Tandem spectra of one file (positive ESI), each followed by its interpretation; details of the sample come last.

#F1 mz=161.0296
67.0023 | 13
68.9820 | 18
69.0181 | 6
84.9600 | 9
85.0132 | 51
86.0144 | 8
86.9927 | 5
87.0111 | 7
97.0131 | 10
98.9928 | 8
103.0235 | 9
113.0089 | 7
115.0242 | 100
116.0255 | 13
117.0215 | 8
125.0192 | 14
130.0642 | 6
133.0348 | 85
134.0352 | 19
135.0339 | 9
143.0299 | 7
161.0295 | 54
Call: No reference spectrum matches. No formula scored well. Losses from the precursor: CO to 133.0348, CH2O2 to 115.0242. It comes off at 1.1 min.

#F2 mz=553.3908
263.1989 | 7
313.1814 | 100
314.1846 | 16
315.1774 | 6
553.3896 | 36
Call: Ion C30H58NaO5S+, likely [M+Na]+ of C30H58O5S; structure open. (p = 0.71). It comes off at 22.5 min.
Structure candidates for C30H58O5S [M+Na]+, most likely first: 37% Didodecyl 3,3'-sulphinylbispropionate, CCCCCCCCCCCCOC(=O)CC[S+]([O-])CCC(=O)OCCCCCCCCCCCC; 63% something else

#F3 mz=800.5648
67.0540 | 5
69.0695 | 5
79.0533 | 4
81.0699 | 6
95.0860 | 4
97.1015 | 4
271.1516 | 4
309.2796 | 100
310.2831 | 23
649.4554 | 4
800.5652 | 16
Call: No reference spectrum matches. No formula scored well. Fragments with one fitting formula: 81.0699 C6H9+, 67.0540 C5H7+. It comes off at 27.3 min.

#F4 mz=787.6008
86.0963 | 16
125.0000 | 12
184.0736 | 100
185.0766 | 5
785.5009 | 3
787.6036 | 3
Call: Best ion formula, uncertain: C44H85NO8P+. What was isolated is the M+1 isotope of that ion. (p = 0.60). It comes off at 18.1 min.

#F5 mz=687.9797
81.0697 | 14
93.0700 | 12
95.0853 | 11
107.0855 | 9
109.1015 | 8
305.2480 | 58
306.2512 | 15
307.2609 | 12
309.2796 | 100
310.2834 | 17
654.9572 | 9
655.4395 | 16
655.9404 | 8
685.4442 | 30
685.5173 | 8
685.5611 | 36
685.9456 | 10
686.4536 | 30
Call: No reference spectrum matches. No formula scored well. Fragments with one fitting formula: 109.1015 C8H13+, 107.0855 C8H11+, 95.0853 C7H11+, 93.0700 C7H9+, 81.0697 C6H9+. It comes off at 24.0 min.

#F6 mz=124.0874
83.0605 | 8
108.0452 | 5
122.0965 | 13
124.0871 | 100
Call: Best ion formula, uncertain: C6H10N3+. This scan alone may not settle the call. It comes off at 14.7 min.

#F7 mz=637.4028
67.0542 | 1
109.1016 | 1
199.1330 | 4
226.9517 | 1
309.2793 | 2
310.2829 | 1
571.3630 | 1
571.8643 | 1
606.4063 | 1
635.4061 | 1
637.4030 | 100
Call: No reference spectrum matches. No formula scored well. Fragments with one fitting formula: 109.1016 C8H13+, 67.0542 C5H7+. It comes off at 20.8 min.

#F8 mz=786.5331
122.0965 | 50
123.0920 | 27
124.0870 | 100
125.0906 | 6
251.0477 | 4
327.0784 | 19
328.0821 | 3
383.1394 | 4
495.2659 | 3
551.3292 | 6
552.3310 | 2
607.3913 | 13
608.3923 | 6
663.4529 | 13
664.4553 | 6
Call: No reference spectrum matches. No formula scored well. Fragments with one fitting formula: 123.0920 C7H11N2+, 122.0965 C8H12N+. It comes off at 23.8 min.

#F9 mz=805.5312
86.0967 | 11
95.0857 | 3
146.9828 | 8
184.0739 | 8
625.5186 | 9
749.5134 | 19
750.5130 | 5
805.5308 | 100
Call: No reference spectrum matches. No formula scored well. Fragments with one fitting formula: 95.0857 C7H11+, 86.0967 C5H12N+. It comes off at 18.6 min.

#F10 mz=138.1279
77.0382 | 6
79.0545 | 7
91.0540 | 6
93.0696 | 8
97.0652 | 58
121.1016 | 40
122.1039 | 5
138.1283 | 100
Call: The ion is C9H16N+. It comes off at 5.4 min.

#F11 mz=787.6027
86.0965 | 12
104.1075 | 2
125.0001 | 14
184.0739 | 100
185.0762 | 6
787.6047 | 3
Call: Best ion formula, uncertain: C44H85NO8P+. What was isolated is the M+1 isotope of that ion. (p = 0.67). It comes off at 15.0 min.

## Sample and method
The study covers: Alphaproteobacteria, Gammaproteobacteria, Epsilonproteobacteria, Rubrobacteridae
Mass spectrometer: maXis
Extract: acetone extract of biomass
Method: C18 reversed phase, positive ESI, maXis QToF
Material: bacterial cells
Data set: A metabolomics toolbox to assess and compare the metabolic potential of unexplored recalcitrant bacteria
Keywords: recalcitrant bacteria, marine bacteria, soil bacteria, novel bacteria species
Accession: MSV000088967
